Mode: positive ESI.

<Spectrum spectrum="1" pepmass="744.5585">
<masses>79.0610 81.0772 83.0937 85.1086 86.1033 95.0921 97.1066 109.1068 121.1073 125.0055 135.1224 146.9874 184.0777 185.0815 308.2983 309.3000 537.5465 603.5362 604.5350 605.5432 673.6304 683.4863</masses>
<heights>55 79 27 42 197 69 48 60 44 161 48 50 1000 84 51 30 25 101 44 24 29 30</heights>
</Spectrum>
Fragment formulas: 604.5350 C38H70NO4+, 603.5362 C39H71O4+, 308.2983 C20H38NO+, 184.0777 C12H10NO+. Best ion formula, uncertain: C41H79NO8P+. Likely class: Glycerophospholipids. Elutes at 7.7 min.

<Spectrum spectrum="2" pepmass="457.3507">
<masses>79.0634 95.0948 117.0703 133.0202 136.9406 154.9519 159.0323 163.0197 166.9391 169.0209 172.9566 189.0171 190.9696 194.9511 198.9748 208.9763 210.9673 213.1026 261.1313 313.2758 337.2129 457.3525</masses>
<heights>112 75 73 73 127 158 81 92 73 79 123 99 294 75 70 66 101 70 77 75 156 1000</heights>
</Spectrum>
Formula: undetermined. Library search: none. Elutes at 3.8 min.

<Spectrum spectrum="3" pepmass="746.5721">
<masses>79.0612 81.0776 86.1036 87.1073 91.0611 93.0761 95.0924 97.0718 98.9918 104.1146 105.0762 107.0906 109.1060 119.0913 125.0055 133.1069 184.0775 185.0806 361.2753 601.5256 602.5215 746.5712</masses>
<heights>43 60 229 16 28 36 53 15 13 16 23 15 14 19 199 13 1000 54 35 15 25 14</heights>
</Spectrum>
Ion C41H81NO8P+, likely [M+H]+ of C41H80NO8P; structure open. Likely class: Glycerophospholipids. Elutes at 5.8 min.

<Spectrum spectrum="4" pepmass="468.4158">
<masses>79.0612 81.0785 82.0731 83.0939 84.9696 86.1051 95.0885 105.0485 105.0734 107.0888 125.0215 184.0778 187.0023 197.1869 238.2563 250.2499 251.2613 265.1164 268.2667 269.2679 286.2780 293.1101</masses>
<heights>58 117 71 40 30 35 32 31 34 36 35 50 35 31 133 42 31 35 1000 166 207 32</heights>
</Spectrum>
Formula candidates: C27H54N3O3+ (37% of fragment height). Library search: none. Elutes at 2.7 min.

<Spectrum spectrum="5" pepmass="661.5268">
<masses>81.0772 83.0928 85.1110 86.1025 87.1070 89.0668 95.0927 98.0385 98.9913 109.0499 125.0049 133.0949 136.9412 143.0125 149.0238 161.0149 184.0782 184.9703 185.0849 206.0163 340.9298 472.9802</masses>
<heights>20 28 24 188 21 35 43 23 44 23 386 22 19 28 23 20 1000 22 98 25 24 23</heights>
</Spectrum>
Ion C36H74N2O6P+, likely [M+H]+ of C36H73N2O6P; structure open. Elutes at 4.3 min.

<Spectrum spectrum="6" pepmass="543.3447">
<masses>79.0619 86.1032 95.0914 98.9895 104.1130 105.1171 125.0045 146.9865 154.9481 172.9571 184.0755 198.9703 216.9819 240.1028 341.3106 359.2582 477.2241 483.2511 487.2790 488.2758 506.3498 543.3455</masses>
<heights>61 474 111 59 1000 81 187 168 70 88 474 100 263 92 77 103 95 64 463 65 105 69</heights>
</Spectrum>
Best ion formula, uncertain: C24H52N2O9P+. Another ion of the same compound would help confirm this. Some main peaks are unassigned, so the spectrum may be mixed. Elutes at 3.3 min.

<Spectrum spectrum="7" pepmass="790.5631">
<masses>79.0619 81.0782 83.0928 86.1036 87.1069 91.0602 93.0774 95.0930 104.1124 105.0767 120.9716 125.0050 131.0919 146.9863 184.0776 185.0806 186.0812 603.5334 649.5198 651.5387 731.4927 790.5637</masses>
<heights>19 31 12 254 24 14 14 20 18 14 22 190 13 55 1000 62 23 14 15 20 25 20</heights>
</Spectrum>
Assigned ions: 184.0776 C12H10NO+, 146.9863 C4H4O4P+. Ion C42H81NO10P+, likely [M+H]+ of C42H80NO10P; structure open. Elutes at 6.0 min.

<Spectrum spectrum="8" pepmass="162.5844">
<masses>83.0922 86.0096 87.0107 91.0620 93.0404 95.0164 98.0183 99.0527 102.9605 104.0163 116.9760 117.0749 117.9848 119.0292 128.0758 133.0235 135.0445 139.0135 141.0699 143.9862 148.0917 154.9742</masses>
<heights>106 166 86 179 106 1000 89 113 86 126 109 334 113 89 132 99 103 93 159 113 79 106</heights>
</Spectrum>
Formula: undetermined. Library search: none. Elutes at 2.6 min.

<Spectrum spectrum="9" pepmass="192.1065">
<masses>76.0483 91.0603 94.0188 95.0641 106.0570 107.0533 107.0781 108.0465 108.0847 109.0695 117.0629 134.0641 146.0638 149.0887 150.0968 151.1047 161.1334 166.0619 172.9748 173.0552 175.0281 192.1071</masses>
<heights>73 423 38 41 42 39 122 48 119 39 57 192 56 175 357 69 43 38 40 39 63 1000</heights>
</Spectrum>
Mass differences fit C2H2O to 150.0968. Formula: undetermined. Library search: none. Elutes at 2.4 min.

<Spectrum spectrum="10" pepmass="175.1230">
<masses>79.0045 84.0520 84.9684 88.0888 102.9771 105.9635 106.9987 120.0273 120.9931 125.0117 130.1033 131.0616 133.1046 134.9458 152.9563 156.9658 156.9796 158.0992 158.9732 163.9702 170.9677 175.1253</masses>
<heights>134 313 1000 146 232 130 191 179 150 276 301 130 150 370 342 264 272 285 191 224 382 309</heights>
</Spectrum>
Mass differences fit CH3NO to 130.1033. Formula: undetermined. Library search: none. Elutes at 0.6 min.

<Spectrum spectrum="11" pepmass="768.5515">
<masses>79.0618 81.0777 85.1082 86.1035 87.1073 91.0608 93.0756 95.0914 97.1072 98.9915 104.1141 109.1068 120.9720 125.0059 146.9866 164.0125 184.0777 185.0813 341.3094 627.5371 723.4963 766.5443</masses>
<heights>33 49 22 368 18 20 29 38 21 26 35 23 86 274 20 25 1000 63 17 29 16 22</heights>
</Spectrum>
Best ion formula, uncertain: C43H79NO8P+. Elutes at 6.7 min.

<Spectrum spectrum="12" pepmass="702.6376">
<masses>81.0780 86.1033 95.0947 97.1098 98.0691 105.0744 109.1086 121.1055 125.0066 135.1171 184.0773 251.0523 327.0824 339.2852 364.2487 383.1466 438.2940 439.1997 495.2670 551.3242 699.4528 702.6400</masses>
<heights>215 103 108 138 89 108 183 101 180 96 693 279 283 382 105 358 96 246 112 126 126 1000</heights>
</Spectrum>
Composition C43H85NNaO4+; not identified further. Another ion of the same compound would help confirm this. Elutes at 7.4 min.

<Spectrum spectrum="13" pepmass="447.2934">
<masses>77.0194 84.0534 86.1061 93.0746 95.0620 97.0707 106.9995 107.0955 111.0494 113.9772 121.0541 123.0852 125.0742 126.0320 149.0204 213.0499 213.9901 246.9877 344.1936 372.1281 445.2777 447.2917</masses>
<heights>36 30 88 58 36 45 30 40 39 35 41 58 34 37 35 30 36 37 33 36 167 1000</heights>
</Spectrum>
Formula: undetermined. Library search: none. Elutes at 2.6 min.

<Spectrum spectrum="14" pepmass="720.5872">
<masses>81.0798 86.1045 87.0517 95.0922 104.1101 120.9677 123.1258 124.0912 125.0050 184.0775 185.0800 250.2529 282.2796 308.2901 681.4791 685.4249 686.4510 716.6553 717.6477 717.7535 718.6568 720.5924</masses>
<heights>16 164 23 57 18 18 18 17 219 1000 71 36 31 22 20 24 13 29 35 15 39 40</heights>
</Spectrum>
Probably PC O-32:0, C40H82NO7P, as [M+H]+. Elutes at 7.3 min.

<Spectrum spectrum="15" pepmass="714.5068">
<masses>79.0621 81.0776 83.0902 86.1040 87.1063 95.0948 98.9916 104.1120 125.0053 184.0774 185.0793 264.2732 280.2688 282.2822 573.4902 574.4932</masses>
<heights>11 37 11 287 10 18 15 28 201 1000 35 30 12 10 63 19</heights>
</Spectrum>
Assigned ions: 573.4902 C37H65O4+, 184.0774 C12H10NO+. Best ion formula, uncertain: C39H73NO8P+. Elutes at 5.2 min.

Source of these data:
Source: Mus musculus
MS platform: impact
Treatment: uninfected control
Material: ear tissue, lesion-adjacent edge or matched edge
Time: 8 weeks post-infection
Extract: organic (dichloromethane:methanol 3:1)
Study: Leishmania major ear infection Apr 2017
Tags: cutaneous leishmaniasis, ear
Accession: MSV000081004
